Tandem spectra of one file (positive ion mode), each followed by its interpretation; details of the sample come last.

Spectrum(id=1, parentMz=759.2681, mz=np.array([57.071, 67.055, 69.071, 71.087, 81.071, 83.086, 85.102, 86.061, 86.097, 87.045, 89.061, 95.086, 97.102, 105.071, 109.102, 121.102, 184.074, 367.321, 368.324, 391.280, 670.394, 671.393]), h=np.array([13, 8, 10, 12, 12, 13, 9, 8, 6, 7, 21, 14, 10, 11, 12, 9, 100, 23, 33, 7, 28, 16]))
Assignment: Fragments with one fitting formula: 121.102 C9H13+, 109.102 C8H13+, 105.071 C8H9+, 97.102 C7H13+, 95.086 C7H11+, 89.061 C4H9O2+, 87.045 C4H7O2+, 86.097 C5H12N+, 86.061 C4H8NO+, 85.102 C6H13+, 83.086 C6H11+, 81.071 C6H9+, 71.087 C5H11+, 69.071 C5H9+, 67.055 C5H7+, 57.071 C4H9+. Retention 14.1 min.

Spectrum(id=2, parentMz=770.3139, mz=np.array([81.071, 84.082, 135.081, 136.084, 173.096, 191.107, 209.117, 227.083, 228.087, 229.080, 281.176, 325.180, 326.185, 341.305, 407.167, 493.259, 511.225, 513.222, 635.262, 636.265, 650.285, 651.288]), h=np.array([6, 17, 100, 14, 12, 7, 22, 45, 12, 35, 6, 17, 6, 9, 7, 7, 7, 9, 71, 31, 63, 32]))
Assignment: Fragments with one fitting formula: 84.082 C5H10N+, 81.071 C6H9+. Retention 14.0 min.

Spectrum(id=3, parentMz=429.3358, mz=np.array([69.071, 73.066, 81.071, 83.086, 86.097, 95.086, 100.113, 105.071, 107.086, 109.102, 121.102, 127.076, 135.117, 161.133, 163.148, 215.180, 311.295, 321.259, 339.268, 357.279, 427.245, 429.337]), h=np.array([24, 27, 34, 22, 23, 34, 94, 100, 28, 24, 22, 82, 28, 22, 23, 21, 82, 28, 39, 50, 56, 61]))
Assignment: Fragments with one fitting formula: 163.148 C12H19+, 161.133 C12H17+, 135.117 C10H15+, 127.076 C7H11O2+, 121.102 C9H13+, 109.102 C8H13+, 107.086 C8H11+, 105.071 C8H9+, 100.113 C6H14N+, 95.086 C7H11+, 86.097 C5H12N+, 83.086 C6H11+, 81.071 C6H9+, 73.066 C4H9O+, 69.071 C5H9+. Retention 14.0 min.

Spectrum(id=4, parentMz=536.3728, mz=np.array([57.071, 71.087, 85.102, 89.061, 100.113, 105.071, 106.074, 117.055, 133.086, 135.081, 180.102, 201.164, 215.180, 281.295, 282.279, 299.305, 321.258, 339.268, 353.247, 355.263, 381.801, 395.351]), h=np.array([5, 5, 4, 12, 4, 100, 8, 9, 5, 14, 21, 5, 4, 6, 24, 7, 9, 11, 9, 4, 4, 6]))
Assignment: Candidate ion formulas, none certain: C34H50NO4+ (score 0.65, explains 84%). Assuming C34H50NO4+: assigned ions: 355.263 C24H35O2+, 353.247 C24H33O2+, 339.268 C24H35O+, 321.258 C24H33+, 282.279 C18H36NO+, 215.180 C16H23+, 201.164 C15H21+, 180.102 C10H14NO2+, 135.081 C9H11O+, 117.055 C5H9O3+, 105.071 C8H9+, 100.113 C6H14N+, 85.102 C6H13+, 71.087 C5H11+, 57.071 C4H9+. Retention 14.0 min.

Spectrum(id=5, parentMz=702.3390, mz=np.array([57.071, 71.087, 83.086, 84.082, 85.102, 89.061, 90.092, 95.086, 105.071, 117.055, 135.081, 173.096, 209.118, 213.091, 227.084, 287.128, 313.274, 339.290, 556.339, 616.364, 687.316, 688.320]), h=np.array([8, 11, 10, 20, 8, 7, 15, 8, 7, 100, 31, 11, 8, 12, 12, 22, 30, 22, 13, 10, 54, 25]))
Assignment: Fragments with one fitting formula: 117.055 C5H9O3+, 105.071 C8H9+, 95.086 C7H11+, 90.092 C4H12NO+, 89.061 C4H9O2+, 85.102 C6H13+, 84.082 C5H10N+, 83.086 C6H11+, 71.087 C5H11+. Retention 14.0 min.

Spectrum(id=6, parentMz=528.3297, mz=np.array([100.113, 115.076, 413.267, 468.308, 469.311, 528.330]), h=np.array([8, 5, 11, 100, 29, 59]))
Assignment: Ion C29H47NNaO6+, likely [M+Na]+ of C29H47NO6; structure open. Retention 13.9 min.
Peak formulas, by exact mass: 100.113 C6H14N+; 115.076 C6H11O2+; 413.267 C24H38NaO4+; 468.308 C27H43NNaO4+; 528.330 C29H47NNaO6+ (precursor)

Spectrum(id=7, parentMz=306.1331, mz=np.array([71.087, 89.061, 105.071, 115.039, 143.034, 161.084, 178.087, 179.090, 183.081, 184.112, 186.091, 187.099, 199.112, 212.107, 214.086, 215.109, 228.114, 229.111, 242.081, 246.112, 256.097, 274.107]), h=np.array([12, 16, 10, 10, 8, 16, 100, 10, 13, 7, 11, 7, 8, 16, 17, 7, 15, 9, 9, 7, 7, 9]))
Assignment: Ion C16H20NO5+, likely [M+H]+ of C16H19NO5; structure open. Retention 14.1 min.
Peak formulas, by exact mass: 71.087 C5H11+; 89.061 C4H9O2+; 105.071 C8H9+; 115.039 C5H7O3+; 143.034 C6H7O4+; 161.084 C10H11NO+•; 178.087 C10H12NO2+; 183.081 C13H11O+; 184.112 C13H14N+; 199.112 C14H15O+; 212.107 C14H14NO+; 214.086 C13H12NO2+; 215.109 C14H15O2+; 228.114 C15H16O2+•; 242.081 C14H12NO3+; 246.112 C14H16NO3+; 256.097 C15H14NO3+; 274.107 C15H16NO4+

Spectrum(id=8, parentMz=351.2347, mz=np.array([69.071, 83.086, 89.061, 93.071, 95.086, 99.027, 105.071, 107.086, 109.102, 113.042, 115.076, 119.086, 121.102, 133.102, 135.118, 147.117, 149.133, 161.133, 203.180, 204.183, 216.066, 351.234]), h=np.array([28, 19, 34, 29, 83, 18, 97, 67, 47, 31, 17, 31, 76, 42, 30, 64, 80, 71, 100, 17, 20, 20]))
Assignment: Fragments with one fitting formula: 161.133 C12H17+, 149.133 C11H17+, 147.117 C11H15+, 135.118 C10H15+, 133.102 C10H13+, 121.102 C9H13+, 119.086 C9H11+, 115.076 C6H11O2+, 109.102 C8H13+, 107.086 C8H11+, 105.071 C8H9+, 95.086 C7H11+, 93.071 C7H9+, 89.061 C4H9O2+, 83.086 C6H11+, 69.071 C5H9+. Retention 14.0 min.

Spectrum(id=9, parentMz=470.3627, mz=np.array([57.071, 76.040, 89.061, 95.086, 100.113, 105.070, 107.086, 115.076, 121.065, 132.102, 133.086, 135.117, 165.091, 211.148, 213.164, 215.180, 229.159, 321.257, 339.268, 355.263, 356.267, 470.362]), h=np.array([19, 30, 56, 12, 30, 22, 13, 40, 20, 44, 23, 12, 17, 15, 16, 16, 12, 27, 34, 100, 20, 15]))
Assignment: Ion C30H48NO3+, likely [M+H-2H2O]+ of C30H51NO5; structure open. Likely class: Steroids and steroid derivatives. Retention 14.0 min.
Peak formulas, by exact mass: 57.071 C4H9+; 76.040 C2H6NO2+; 95.086 C7H11+; 100.113 C6H14N+; 105.070 C8H9+; 107.086 C8H11+; 115.076 C6H11O2+; 121.065 C8H9O+; 132.102 C6H14NO2+; 135.117 C10H15+; 165.091 C10H13O2+; 211.148 C16H19+; 213.164 C16H21+; 215.180 C16H23+; 229.159 C16H21O+; 321.257 C24H33+; 339.268 C24H35O+; 355.263 C24H35O2+; 470.362 C30H48NO3+ (precursor)

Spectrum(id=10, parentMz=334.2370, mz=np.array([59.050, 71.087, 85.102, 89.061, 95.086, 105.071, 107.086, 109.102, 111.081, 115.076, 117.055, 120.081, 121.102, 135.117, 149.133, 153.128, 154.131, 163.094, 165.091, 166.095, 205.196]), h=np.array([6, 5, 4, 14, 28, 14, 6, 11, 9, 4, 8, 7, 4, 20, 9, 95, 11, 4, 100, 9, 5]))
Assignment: Ion C20H32NO3+, likely [M+NH4]+ of C20H28O3; structure open. Retention 14.1 min.
Peak formulas, by exact mass: 59.050 C3H7O+; 71.087 C5H11+; 85.102 C6H13+; 95.086 C7H11+; 105.071 C8H9+; 107.086 C8H11+; 109.102 C8H13+; 111.081 C7H11O+; 115.076 C6H11O2+; 117.055 C5H9O3+; 121.102 C9H13+; 135.117 C10H15+; 149.133 C11H17+; 153.128 C10H17O+; 165.091 C10H13O2+; 205.196 C15H25+

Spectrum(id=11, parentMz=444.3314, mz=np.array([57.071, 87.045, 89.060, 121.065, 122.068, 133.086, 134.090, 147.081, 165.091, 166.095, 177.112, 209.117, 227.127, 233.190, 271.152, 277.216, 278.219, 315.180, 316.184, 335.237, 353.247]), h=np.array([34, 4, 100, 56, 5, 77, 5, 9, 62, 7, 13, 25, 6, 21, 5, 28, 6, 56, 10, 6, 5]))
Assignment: Likely CC(C)(C)CC(C)(C)c1ccc(OCCOCCOCCOCCOCCO)cc1 (C24H42O6, [M+NH4]+). Likely class: Benzene and substituted derivatives. Retention 14.1 min.
Peak formulas, by exact mass: 57.071 C4H9+ from *C(C)(C)C; 87.045 C4H7O2+; 121.065 C8H9O+; 147.081 C10H11O+; 165.091 C10H13O2+; 209.117 C12H17O3+; 233.190 C16H25O+ from *CCOc1ccc(C(C)(C)CC(C)(C)C)cc1; 315.180 C16H27O6+ from *c1ccc(OCCOCCOCCOCCOCCO)cc1
Ranked candidates for C24H42O6 [M+NH4]+: 0.76 CC(C)(C)CC(C)(C)c1ccc(OCCOCCOCCOCCOCCO)cc1; 0.24 other

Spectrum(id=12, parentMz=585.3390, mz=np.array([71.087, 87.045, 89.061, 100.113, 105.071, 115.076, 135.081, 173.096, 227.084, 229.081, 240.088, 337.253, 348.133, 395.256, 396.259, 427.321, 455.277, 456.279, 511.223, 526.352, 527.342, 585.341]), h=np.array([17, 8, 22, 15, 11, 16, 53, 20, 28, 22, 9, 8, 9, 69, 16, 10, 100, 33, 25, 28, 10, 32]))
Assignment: Tentative composition C32H50NaO8+. This ion alone may not settle the call. Retention 13.9 min.
Peak formulas, by exact mass: 71.087 C5H11+; 87.045 C4H7O2+; 105.071 C8H9+; 115.076 C6H11O2+; 135.081 C9H11O+; 173.096 C12H13O+; 395.256 C24H36NaO3+; 455.277 C26H40NaO5+; 527.342 C32H47O6+; 585.341 C32H50NaO8+ (precursor)

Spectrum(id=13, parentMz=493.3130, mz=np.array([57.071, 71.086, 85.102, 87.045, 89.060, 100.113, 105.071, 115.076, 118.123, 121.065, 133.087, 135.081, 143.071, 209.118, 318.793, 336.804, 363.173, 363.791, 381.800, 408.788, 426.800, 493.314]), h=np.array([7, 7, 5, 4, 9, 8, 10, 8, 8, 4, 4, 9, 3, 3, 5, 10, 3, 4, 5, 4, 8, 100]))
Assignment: Ion C26H46NaO7+, likely [M+Na]+ of C26H46O7; structure open. This ion alone may not settle the call. Retention 14.1 min.
Peak formulas, by exact mass: 57.071 C4H9+; 71.086 C5H11+; 85.102 C6H13+; 87.045 C4H7O2+; 105.071 C8H9+; 115.076 C6H11O2+; 121.065 C8H9O+; 135.081 C9H11O+; 209.118 C12H17O3+; 493.314 C26H46NaO7+ (precursor)

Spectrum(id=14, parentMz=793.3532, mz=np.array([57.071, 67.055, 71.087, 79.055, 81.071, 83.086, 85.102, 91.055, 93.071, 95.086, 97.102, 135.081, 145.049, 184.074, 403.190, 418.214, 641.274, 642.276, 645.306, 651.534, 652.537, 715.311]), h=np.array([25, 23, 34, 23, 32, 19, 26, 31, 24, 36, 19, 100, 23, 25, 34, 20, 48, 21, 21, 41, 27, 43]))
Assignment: Neutral losses: C6H6 to 715.311. Fragments with one fitting formula: 97.102 C7H13+, 95.086 C7H11+, 93.071 C7H9+, 91.055 C7H7+, 85.102 C6H13+, 83.086 C6H11+, 81.071 C6H9+, 79.055 C6H7+, 71.087 C5H11+, 67.055 C5H7+. Retention 14.0 min.

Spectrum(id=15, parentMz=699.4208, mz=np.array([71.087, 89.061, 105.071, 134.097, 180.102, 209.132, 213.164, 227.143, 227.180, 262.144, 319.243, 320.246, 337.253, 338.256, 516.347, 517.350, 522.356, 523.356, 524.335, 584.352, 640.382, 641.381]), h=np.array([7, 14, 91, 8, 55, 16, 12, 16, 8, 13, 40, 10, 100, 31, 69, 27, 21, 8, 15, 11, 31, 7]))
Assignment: Fragments with one fitting formula: 134.097 C9H12N+, 105.071 C8H9+, 89.061 C4H9O2+, 71.087 C5H11+. Retention 14.0 min.

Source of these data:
Source: Fusarium fujikuroi
Mass spectrometer: Q Exactive
Material: culture extract
Medium: high-nitrogen ICI medium (60 mM NH4NO3)
Treatment: unconditioned medium control
Data set: Fusarium
Repository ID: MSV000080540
